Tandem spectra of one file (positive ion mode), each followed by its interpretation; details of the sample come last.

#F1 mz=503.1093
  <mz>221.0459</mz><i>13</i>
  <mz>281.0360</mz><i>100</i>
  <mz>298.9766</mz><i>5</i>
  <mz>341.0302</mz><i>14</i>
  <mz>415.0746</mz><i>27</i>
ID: Likely nickel adduct ion: NiC15H31N3O10S+. Estimated probability 0.60. Eluted at 52.3 min.

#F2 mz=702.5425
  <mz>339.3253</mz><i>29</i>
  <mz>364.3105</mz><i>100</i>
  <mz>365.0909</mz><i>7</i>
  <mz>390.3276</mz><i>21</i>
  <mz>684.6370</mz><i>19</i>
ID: Best ion formula, uncertain: C39H77NO7P+. Likely class: Glycerophospholipids. Estimated probability 0.72. Eluted at 56.9 min.

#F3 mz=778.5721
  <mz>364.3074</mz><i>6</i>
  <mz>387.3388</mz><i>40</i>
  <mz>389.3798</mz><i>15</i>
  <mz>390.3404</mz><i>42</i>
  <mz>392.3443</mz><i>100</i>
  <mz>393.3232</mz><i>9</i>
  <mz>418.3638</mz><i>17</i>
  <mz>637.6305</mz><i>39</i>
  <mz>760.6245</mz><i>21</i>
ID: Best ion formula, uncertain: C45H81NO7P+. This scan alone may not settle the call. Estimated probability 0.83. Eluted at 57.6 min.

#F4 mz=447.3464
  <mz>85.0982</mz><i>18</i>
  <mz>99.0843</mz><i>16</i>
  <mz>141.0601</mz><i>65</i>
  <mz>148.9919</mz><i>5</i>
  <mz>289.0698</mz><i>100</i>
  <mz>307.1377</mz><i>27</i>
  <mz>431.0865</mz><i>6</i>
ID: Best ion formula, uncertain: C28H47O4+. This scan alone may not settle the call. Some main peaks are unassigned, so the spectrum may be mixed. Eluted at 58.0 min.

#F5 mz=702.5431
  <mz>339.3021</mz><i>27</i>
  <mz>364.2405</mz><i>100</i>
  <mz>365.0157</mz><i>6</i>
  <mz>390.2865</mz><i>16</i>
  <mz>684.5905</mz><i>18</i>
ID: Ion C39H77NO7P+, likely [M+H]+ of C39H76NO7P; structure open. Likely class: Glycerophospholipids. This scan alone may not settle the call. Estimated probability 0.92. Eluted at 58.0 min.

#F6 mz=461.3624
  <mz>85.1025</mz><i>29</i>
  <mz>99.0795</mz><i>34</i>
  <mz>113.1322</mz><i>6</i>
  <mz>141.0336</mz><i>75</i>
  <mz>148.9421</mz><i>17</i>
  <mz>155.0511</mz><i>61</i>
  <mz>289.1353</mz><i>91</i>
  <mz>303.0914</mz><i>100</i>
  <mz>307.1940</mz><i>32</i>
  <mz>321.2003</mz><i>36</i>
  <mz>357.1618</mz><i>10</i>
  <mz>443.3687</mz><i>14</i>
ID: Best ion formula, uncertain: C29H49O4+. This scan alone may not settle the call. Some main peaks are unassigned, so the spectrum may be mixed. Eluted at 48.7 min.

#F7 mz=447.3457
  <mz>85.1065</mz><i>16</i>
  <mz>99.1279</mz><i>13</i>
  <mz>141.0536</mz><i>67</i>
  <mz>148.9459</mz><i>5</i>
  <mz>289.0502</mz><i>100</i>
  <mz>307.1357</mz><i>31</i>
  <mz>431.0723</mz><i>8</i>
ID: Best ion formula, uncertain: C28H47O4+. This scan alone may not settle the call. Some main peaks are unassigned, so the spectrum may be mixed. Eluted at 55.9 min.

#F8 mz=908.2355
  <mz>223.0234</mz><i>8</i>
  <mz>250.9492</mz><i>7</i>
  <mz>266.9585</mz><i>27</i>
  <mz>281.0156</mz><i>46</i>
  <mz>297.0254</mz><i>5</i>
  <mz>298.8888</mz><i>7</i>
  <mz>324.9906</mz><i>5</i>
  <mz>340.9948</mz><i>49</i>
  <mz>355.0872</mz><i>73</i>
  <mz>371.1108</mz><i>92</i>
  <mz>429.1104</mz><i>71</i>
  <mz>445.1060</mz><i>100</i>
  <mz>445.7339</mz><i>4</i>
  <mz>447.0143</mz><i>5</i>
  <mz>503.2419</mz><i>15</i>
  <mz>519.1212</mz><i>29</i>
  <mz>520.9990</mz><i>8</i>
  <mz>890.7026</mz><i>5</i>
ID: Likely siloxane background ion. This scan alone may not settle the call. Estimated probability 0.93. Eluted at 57.2 min.

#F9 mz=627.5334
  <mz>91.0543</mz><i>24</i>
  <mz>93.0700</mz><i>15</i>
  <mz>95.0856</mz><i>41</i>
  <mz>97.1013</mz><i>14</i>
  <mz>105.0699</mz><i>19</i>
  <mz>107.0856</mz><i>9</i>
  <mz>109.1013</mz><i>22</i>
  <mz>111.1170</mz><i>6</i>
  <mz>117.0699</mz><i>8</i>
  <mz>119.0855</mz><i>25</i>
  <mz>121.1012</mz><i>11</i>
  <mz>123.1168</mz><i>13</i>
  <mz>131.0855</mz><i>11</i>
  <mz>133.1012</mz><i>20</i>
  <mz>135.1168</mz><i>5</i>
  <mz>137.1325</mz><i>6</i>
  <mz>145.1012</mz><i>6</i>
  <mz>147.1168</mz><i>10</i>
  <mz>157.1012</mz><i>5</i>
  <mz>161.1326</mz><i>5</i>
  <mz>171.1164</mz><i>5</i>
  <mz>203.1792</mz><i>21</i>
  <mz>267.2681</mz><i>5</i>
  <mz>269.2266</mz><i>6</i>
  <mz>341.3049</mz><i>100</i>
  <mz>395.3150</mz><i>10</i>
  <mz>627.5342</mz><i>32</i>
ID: Peaks explained: 341.3049 C21H41O3+, 119.0855 C9H11+, 95.0856 C7H11+, 91.0543 C7H7+. Best ion formula, uncertain: C41H71O4+. Eluted at 47.7 min.

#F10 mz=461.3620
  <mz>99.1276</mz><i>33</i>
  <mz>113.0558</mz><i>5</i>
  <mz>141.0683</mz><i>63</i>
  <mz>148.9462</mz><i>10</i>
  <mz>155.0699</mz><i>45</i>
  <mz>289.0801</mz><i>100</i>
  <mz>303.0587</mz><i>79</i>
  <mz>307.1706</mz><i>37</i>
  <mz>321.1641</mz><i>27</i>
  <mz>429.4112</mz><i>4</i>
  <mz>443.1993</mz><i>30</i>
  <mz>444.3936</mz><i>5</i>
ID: The ion is C29H49O4+. This scan alone may not settle the call. Some main peaks are unassigned, so the spectrum may be mixed. Eluted at 49.7 min.

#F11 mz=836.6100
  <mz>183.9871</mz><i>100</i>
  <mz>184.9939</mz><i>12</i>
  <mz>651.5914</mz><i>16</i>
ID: Best ion formula, uncertain: C48H87NO8P+. This scan alone may not settle the call. Eluted at 55.7 min.

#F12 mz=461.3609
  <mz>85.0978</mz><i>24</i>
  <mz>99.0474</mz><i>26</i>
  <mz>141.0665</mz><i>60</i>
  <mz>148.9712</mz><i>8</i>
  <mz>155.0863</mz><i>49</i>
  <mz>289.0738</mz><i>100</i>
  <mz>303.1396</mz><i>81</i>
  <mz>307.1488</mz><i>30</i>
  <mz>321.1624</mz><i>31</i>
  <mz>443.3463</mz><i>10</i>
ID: Best ion formula, uncertain: C29H49O4+. This scan alone may not settle the call. Some main peaks are unassigned, so the spectrum may be mixed. Eluted at 52.6 min.

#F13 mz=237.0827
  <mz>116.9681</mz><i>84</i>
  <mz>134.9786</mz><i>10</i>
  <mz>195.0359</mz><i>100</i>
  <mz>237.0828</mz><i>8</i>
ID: Likely calcium adduct ion: CaC8H21O3S+. Estimated probability 0.93. Eluted at 48.7 min.

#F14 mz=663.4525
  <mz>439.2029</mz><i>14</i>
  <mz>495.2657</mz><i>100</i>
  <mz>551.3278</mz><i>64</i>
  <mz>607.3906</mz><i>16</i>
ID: Precursor loses C4H8 to 607.3906. Assigned ions: 607.3906 C38H56O4P+, 551.3278 C34H48O4P+, 495.2657 C30H40O4P+, 439.2029 C26H32O4P+. [M+H]+ of C42H63O4P, probably Tris(2,4-di-tert-butylphenyl)phosphate, CC(C)(C)c1ccc(OP(=O)(Oc2ccc(C(C)(C)C)cc2C(C)(C)C)Oc2ccc(C(C)(C)C)cc2C(C)(C)C)c(C(C)(C)C)c1. Likely class: Organic phosphoric acids and derivatives. Estimated probability 0.80. Eluted at 57.4 min.
Candidates for C42H63O4P [M+H]+, with the chance of each: 0.80 Tris(2,4-di-tert-butylphenyl)phosphate, CC(C)(C)c1ccc(OP(=O)(Oc2ccc(C(C)(C)C)cc2C(C)(C)C)Oc2ccc(C(C)(C)C)cc2C(C)(C)C)c(C(C)(C)C)c1; 0.04 tris(3,5-ditert-butylphenyl) phosphate, CC(C)(C)c1cc(OP(=O)(Oc2cc(C(C)(C)C)cc(C(C)(C)C)c2)Oc2cc(C(C)(C)C)cc(C(C)(C)C)c2)cc(C(C)(C)C)c1; 0.16 something else

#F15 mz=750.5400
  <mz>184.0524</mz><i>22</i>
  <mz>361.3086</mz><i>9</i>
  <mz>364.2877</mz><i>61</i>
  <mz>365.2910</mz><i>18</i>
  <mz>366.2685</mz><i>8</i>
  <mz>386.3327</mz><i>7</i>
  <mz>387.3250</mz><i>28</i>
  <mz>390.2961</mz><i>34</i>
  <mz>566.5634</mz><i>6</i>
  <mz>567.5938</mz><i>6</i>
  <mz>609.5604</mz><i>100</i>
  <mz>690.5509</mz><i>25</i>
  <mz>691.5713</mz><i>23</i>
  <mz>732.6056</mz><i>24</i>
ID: Ion C43H77NO7P+, likely [M+H]+ of C43H76NO7P; structure open. This scan alone may not settle the call. Estimated probability 0.78. Eluted at 54.2 min.

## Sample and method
Sample origin: Mus musculus
MS platform: LTQ Orbitrap Velos
Time: 2 days
Material: lung
Method: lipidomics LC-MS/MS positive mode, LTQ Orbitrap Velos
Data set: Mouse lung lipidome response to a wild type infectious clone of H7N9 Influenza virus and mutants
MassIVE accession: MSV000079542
